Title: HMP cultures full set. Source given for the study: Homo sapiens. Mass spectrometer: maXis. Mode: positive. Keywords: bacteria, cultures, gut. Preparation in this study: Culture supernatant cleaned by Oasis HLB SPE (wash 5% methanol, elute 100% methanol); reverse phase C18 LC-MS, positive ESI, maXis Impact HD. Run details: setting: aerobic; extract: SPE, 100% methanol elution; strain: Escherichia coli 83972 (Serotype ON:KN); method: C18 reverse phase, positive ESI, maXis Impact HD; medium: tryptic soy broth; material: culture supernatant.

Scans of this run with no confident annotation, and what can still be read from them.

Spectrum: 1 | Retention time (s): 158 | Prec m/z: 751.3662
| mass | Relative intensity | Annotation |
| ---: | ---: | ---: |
| 86.0887 | 0.031 |  |
| 136.0694 | 0.115 |  |
| 169.1290 | 0.115 |  |
| 181.0927 | 0.036 | C4H13N4O4+ |
| 197.1265 | 0.065 |  |
| 209.0861 | 0.027 | C5H13N4O5+ |
| 229.1530 | 0.023 | C11H21N2O3+ |
| 233.1248 | 0.064 | C8H17N4O4+ |
| 261.1205 | 0.110 |  |
| 262.1252 | 0.025 |  |
| 263.1358 | 0.164 |  |
| 264.1388 | 0.036 |  |
| 326.1695 | 0.042 | C15H24N3O5+ |
| 342.1772 | 0.026 |  |
| 360.1918 | 0.040 | C19H26N3O4+ |
| 489.2349 | 0.217 |  |
| 490.2362 | 0.047 |  |
| 751.3655 | 1.000 | C38H51N6O10+ (precursor) |
//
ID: Ion formula probably C38H51N6O10+.
Ranked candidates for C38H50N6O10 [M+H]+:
CC(C)C(NC(=O)C(N)Cc1ccc(O)cc1)C(=O)N1CCCC1C(=O)NC(CCC(=O)O)C(=O)N1CCCC1C(=O)NC(Cc1ccccc1)C(=O)O: 15%
CC(C)C(NC(=O)C1CCCN1C(=O)C(N)Cc1ccc(O)cc1)C(=O)NC(CCC(=O)O)C(=O)N1CCCC1C(=O)NC(Cc1ccccc1)C(=O)O: 15%
other: 70%

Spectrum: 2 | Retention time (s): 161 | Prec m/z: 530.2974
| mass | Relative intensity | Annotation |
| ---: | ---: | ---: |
| 120.0742 | 0.050 |  |
| 127.0796 | 0.272 |  |
| 155.0763 | 0.264 |  |
| 229.1517 | 1.000 |  |
| 230.1560 | 0.127 |  |
| 274.1531 | 0.038 |  |
| 284.1386 | 0.050 | C16H18N3O2+ |
| 302.1489 | 0.097 | C16H20N3O3+ |
| 376.2221 | 0.073 | C20H30N3O4+ |
| 399.2026 | 0.040 |  |
| 530.2975 | 0.137 | C27H40N5O6+ (precursor) |
//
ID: Tentatively CCC(C)C(NC(=O)C1CCCN1C(=O)C(Cc1ccccc1)NC(=O)C1CCCN1C(=O)CN)C(=O)O or a related isomer (C27H39N5O6, [M+H]+). Likely class: Polypeptides.
Ranked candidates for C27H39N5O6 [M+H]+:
CCC(C)C(NC(=O)C1CCCN1C(=O)C(Cc1ccccc1)NC(=O)C1CCCN1C(=O)CN)C(=O)O: 23%
CC(C)CC(NC(=O)C1CCCN1C(=O)C(Cc1ccccc1)NC(=O)C1CCCN1C(=O)CN)C(=O)O: 17%
CCC(C)C(NC(=O)C1CCCN1C(=O)C(Cc1ccccc1)NC(=O)CNC(=O)C1CCCN1)C(=O)O (in silico): 3%
other: 57%

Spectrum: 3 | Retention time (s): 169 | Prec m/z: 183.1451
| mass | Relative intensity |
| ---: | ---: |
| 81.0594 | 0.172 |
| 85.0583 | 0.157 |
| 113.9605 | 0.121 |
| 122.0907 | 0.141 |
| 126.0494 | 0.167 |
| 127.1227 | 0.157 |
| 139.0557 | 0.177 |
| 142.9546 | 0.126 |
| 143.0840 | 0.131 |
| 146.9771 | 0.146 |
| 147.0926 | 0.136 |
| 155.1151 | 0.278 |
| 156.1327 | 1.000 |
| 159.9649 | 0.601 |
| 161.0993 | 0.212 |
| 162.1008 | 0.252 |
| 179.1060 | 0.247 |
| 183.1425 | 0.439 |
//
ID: Neutral losses: HCN to 156.1327.

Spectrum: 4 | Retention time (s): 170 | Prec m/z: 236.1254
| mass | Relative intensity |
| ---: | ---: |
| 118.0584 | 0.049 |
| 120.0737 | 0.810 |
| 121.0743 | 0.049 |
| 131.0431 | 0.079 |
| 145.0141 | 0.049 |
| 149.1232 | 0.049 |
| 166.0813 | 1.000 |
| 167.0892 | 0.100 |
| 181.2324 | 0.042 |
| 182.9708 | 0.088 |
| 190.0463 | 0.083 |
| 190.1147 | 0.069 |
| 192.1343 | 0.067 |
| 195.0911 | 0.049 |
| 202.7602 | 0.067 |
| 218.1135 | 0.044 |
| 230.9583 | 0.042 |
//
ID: Ion formula probably C11H19NNaO3+. This ion alone may not settle the call. Some main peaks are unassigned, so the spectrum may be mixed.

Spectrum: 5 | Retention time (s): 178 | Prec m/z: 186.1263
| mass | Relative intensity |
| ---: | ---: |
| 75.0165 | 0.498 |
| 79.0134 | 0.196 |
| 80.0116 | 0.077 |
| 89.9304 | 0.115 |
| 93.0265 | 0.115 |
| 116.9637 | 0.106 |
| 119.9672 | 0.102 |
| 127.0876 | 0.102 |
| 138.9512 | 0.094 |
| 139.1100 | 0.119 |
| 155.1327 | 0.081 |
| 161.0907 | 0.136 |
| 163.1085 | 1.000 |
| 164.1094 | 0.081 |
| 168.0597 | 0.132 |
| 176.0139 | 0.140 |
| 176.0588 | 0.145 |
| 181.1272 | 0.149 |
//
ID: Unassigned.

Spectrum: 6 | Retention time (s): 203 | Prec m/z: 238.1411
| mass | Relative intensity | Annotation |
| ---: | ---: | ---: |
| 82.0199 | 0.070 |  |
| 109.0416 | 0.054 |  |
| 120.0675 | 0.046 |  |
| 121.0772 | 0.059 |  |
| 136.1084 | 0.188 | C7H15NNa+ |
| 137.0906 | 0.070 |  |
| 137.1172 | 0.070 |  |
| 148.0679 | 0.129 |  |
| 149.0790 | 0.057 |  |
| 150.1278 | 0.046 | C10H16N+ |
| 163.0969 | 0.057 |  |
| 164.9615 | 0.067 |  |
| 178.1199 | 0.817 | C9H17NNaO+ |
| 179.1203 | 0.059 |  |
| 194.1140 | 0.059 | C9H17NNaO2+ |
| 211.0112 | 0.059 |  |
| 223.0187 | 0.075 |  |
| 238.1413 | 1.000 | C11H21NNaO3+ (precursor) |
//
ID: Ion formula probably C11H21NNaO3+. This scan alone may not settle the call.

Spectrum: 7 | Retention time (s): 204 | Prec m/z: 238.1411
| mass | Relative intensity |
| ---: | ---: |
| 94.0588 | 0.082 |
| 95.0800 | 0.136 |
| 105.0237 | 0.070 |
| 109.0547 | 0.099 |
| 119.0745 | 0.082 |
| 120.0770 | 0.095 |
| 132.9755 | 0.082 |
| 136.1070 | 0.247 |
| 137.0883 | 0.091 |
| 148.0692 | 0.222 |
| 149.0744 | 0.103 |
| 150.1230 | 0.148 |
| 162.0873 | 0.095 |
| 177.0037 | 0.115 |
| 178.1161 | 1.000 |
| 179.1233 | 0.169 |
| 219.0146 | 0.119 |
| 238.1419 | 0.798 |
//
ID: Ion formula probably C11H21NNaO3+. This scan alone may not settle the call. Some main peaks are unassigned, so the spectrum may be mixed.

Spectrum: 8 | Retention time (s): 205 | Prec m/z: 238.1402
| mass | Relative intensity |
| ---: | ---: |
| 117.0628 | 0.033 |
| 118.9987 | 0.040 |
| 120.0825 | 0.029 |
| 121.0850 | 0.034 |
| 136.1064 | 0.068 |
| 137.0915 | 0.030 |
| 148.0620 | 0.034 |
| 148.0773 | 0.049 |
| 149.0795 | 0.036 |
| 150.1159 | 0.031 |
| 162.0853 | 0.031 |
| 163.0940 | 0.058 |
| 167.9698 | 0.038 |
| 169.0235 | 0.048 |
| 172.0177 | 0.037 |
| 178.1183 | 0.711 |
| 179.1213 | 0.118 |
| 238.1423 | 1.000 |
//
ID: Ion formula probably C11H21NNaO3+. This scan alone may not settle the call.

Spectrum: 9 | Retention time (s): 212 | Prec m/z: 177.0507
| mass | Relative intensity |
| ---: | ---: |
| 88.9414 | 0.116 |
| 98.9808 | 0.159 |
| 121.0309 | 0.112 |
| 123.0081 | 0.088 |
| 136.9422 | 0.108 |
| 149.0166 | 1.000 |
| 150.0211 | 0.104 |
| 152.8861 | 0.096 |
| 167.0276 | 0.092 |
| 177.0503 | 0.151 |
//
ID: Ion formula probably C8H10NaO3+. This spectrum alone may not be enough to confirm it. Some main peaks are unassigned, so the spectrum may be mixed.

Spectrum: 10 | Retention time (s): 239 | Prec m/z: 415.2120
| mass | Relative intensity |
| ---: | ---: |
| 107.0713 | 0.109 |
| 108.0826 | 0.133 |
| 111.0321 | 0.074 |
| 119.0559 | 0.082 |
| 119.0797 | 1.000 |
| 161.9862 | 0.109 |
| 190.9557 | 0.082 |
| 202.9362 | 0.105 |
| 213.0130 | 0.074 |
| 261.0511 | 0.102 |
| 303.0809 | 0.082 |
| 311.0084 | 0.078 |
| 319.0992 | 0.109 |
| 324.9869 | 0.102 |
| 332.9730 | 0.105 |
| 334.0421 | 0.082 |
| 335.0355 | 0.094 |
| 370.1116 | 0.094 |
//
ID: Ion formula probably C24H31O6+. This scan alone may not settle the call. Some main peaks are unassigned, so the spectrum may be mixed.

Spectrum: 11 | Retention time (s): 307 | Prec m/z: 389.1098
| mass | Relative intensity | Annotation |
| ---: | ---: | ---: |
| 120.9869 | 0.102 |  |
| 167.0517 | 0.106 | C6H9F2O3+ |
| 196.9722 | 0.102 |  |
| 207.0106 | 0.155 |  |
| 209.0089 | 0.178 |  |
| 223.0620 | 0.576 |  |
| 225.0428 | 1.000 | C13H7NO3+• |
| 226.0359 | 0.129 |  |
| 227.0193 | 0.345 | C10H4F3NO2+• |
| 228.0204 | 0.114 |  |
| 272.9179 | 0.091 |  |
| 272.9838 | 0.170 |  |
| 281.0551 | 0.106 | C18H8F3+ |
| 297.0857 | 0.133 |  |
| 299.0679 | 0.117 | C18H10F3O+ |
| 301.1047 | 0.091 |  |
| 346.9276 | 0.114 |  |
| 378.1449 | 0.095 |  |
//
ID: Ion formula probably C20H16F3N2O3+. This scan alone may not settle the call.

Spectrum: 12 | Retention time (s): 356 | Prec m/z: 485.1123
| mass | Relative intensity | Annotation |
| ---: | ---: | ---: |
| 117.0854 | 0.032 |  |
| 171.0290 | 0.030 | C5H9F2O2S+ |
| 211.1385 | 0.026 |  |
| 225.0622 | 0.030 |  |
| 249.0236 | 0.038 |  |
| 263.0907 | 0.021 |  |
| 268.9738 | 0.026 |  |
| 284.9545 | 0.024 |  |
| 299.0635 | 0.041 |  |
| 302.0587 | 0.021 |  |
| 303.1787 | 0.021 |  |
| 314.9836 | 0.028 |  |
| 319.0722 | 0.021 |  |
| 336.9982 | 0.033 |  |
| 432.0955 | 0.021 |  |
| 438.9946 | 0.023 |  |
| 479.7540 | 0.027 |  |
| 485.1138 | 1.000 | C23H21F3N2NaO3S+ (precursor) |
//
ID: Ion formula probably C23H21F3N2NaO3S+. This ion alone may not settle the call.

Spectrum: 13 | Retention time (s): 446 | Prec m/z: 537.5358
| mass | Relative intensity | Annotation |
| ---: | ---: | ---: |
| 162.9003 | 0.040 |  |
| 185.1255 | 0.030 |  |
| 281.2947 | 0.347 | C18H37N2+ |
| 282.2762 | 1.000 | C18H36NO+ |
| 283.2766 | 0.126 |  |
| 283.3026 | 0.062 |  |
| 297.2900 | 0.031 |  |
| 299.3036 | 0.312 | C18H39N2O+ |
| 301.2956 | 0.039 |  |
| 351.8785 | 0.035 |  |
| 392.8959 | 0.039 |  |
| 520.2657 | 0.035 |  |
| 537.5299 | 0.302 | C34H69N2O2+ (precursor) |
//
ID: Tentatively N-[2-(hexadecanoylamino)ethyl]hexadecanamide, CCCCCCCCCCCCCCCC(=O)NCCNC(=O)CCCCCCCCCCCCCCC or a related isomer (C34H68N2O2, [M+H]+). Likely class: Fatty Acyls. This scan alone may not settle the call.
Ranked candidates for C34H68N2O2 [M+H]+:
N-[2-(hexadecanoylamino)ethyl]hexadecanamide, CCCCCCCCCCCCCCCC(=O)NCCNC(=O)CCCCCCCCCCCCCCC: 58%
other: 42%

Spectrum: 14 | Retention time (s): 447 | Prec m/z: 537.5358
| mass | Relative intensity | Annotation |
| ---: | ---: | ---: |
| 281.2913 | 0.226 |  |
| 282.2264 | 0.044 |  |
| 282.2772 | 1.000 | C18H36NO+ |
| 283.2807 | 0.118 |  |
| 299.3057 | 0.157 | C18H39N2O+ |
| 299.3481 | 0.037 |  |
| 300.3083 | 0.090 |  |
| 310.3036 | 0.031 |  |
| 537.5340 | 0.258 | C34H69N2O2+ (precursor) |
//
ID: Tentatively N-[2-(hexadecanoylamino)ethyl]hexadecanamide, CCCCCCCCCCCCCCCC(=O)NCCNC(=O)CCCCCCCCCCCCCCC or a related isomer (C34H68N2O2, [M+H]+). Likely class: Fatty Acyls. This scan alone may not settle the call.
Ranked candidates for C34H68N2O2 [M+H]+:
N-[2-(hexadecanoylamino)ethyl]hexadecanamide, CCCCCCCCCCCCCCCC(=O)NCCNC(=O)CCCCCCCCCCCCCCC: 59%
other: 41%

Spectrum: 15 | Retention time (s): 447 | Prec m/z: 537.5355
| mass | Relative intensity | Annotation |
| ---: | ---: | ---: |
| 281.2926 | 0.185 | C18H37N2+ |
| 282.2767 | 1.000 | C18H36NO+ |
| 283.2804 | 0.355 |  |
| 299.3044 | 0.510 | C18H39N2O+ |
| 300.2986 | 0.044 |  |
| 537.5310 | 0.446 | C34H69N2O2+ (precursor) |
//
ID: Tentatively N-[2-(hexadecanoylamino)ethyl]hexadecanamide, CCCCCCCCCCCCCCCC(=O)NCCNC(=O)CCCCCCCCCCCCCCC or a related isomer (C34H68N2O2, [M+H]+). Likely class: Fatty Acyls. This scan alone may not settle the call.
Ranked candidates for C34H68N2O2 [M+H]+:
N-[2-(hexadecanoylamino)ethyl]hexadecanamide, CCCCCCCCCCCCCCCC(=O)NCCNC(=O)CCCCCCCCCCCCCCC: 60%
other: 40%

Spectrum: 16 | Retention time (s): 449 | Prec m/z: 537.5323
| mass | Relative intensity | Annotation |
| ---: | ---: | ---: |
| 211.1414 | 0.032 |  |
| 281.2904 | 0.446 |  |
| 282.2778 | 1.000 | C18H36NO+ |
| 283.2776 | 0.097 |  |
| 284.2896 | 0.064 |  |
| 299.3041 | 0.736 | C18H39N2O+ |
| 300.3085 | 0.089 |  |
| 301.3239 | 0.038 |  |
| 482.2535 | 0.038 |  |
| 537.5361 | 0.447 | C34H69N2O2+ (precursor) |
//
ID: Tentatively N-[2-(hexadecanoylamino)ethyl]hexadecanamide, CCCCCCCCCCCCCCCC(=O)NCCNC(=O)CCCCCCCCCCCCCCC or a related isomer (C34H68N2O2, [M+H]+). This scan alone may not settle the call.
Ranked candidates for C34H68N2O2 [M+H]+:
N-[2-(hexadecanoylamino)ethyl]hexadecanamide, CCCCCCCCCCCCCCCC(=O)NCCNC(=O)CCCCCCCCCCCCCCC: 56%
other: 44%

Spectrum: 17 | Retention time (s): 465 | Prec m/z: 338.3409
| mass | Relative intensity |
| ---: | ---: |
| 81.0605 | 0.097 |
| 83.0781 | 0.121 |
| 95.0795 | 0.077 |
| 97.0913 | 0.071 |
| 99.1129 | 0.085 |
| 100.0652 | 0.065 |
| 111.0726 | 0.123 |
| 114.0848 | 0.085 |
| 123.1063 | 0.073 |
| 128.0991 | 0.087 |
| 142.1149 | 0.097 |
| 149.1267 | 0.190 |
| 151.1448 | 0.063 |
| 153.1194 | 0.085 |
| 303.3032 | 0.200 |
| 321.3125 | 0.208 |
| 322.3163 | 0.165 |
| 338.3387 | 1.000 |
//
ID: Ion formula probably C22H44NO+.

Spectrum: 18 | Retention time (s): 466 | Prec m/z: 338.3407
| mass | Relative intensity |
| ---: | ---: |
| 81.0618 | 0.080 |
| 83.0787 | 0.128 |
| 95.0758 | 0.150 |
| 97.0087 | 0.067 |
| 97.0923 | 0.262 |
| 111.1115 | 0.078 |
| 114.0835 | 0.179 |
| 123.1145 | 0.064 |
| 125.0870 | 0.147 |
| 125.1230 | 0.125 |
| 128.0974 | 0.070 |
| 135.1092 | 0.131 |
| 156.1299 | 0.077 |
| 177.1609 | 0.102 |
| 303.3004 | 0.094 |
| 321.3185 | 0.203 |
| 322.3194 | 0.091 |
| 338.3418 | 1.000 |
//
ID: The ion is C22H44NO+. This scan alone may not settle the call. Some main peaks are unassigned, so the spectrum may be mixed.

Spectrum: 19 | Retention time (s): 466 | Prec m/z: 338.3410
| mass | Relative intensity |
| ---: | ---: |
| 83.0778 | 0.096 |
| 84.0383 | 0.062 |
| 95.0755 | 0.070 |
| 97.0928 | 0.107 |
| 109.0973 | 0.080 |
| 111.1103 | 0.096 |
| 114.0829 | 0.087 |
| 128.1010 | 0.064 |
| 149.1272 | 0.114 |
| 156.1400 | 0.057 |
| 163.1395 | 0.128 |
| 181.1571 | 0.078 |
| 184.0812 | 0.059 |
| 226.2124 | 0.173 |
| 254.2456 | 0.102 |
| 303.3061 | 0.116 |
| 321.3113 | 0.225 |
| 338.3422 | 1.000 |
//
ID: Ion formula probably C22H44NO+.

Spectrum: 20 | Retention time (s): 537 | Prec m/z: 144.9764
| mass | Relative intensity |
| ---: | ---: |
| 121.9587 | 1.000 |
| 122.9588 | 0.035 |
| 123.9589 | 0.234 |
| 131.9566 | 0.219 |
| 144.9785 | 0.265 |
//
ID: Likely inorganic or metal-containing ion.

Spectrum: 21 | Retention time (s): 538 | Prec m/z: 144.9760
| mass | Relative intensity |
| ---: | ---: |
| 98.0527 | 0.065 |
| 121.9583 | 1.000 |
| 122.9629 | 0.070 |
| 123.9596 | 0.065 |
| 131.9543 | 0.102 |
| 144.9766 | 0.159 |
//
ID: Likely inorganic or metal-containing ion.

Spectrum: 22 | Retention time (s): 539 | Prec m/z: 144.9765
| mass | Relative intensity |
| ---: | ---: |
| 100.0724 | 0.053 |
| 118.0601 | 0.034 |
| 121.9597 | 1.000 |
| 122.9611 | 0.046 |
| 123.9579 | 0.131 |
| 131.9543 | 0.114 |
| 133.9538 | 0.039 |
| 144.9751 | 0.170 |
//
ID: Likely inorganic or metal-containing ion.

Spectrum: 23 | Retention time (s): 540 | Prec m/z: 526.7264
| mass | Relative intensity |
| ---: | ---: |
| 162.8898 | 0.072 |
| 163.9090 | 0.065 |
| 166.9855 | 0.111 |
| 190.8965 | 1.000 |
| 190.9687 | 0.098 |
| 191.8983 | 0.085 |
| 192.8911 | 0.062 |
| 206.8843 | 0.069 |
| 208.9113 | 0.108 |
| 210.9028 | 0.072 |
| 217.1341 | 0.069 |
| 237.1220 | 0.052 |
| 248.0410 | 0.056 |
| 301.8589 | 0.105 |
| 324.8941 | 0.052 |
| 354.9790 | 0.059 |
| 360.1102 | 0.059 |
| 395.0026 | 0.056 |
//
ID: Likely inorganic or metal-containing ion. This scan alone may not settle the call.

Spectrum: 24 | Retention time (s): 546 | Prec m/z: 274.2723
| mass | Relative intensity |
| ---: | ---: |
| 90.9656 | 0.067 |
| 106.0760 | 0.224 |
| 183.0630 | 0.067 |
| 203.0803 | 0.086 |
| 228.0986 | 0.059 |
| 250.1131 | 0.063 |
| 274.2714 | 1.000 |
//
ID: Ion formula probably C16H36NO2+. This scan alone may not settle the call.

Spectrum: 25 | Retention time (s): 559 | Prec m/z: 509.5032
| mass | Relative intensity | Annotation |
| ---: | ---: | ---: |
| 206.8613 | 0.043 |  |
| 225.2248 | 0.048 |  |
| 252.7221 | 0.046 |  |
| 253.2560 | 0.080 |  |
| 254.2469 | 1.000 | C16H32NO+ |
| 255.2487 | 0.271 |  |
| 256.2388 | 0.056 |  |
| 271.2729 | 0.265 | C16H35N2O+ |
| 272.2722 | 0.069 |  |
| 281.2929 | 0.150 | C18H37N2+ |
| 282.2762 | 0.668 | C18H36NO+ |
| 283.2862 | 0.126 |  |
| 285.8151 | 0.048 |  |
| 299.3051 | 0.488 | C18H39N2O+ |
| 310.3029 | 0.061 |  |
| 420.7857 | 0.065 |  |
| 491.4987 | 0.052 |  |
| 509.5103 | 0.273 |  |
//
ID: [M+H]+ of C32H64N2O2; probably N-[2-(tetradecanoylamino)ethyl]hexadecanamide, CCCCCCCCCCCCCCCC(=O)NCCNC(=O)CCCCCCCCCCCCC or a near isomer. Likely class: Fatty Acyls.
Ranked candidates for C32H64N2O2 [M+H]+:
N-[2-(tetradecanoylamino)ethyl]hexadecanamide, CCCCCCCCCCCCCCCC(=O)NCCNC(=O)CCCCCCCCCCCCC: 75%
other: 25%
